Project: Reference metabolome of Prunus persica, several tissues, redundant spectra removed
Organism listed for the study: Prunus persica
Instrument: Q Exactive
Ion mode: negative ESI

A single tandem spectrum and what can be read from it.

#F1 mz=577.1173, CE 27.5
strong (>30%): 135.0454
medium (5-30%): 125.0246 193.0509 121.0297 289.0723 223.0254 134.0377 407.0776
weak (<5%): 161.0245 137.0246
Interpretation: Tentative composition C30H25O10S-. Confidence 0.59.
Annotated peaks: 121.0297 C7H5O2- | 125.0246 C6H5O3- | 135.0454 C8H7O2- | 137.0246 C7H5O3- | 161.0245 C9H5O3- | 193.0509 C10H9O4- | 223.0254 C10H7O6- | 289.0723 C15H13O6- | 407.0776 C22H15O8-
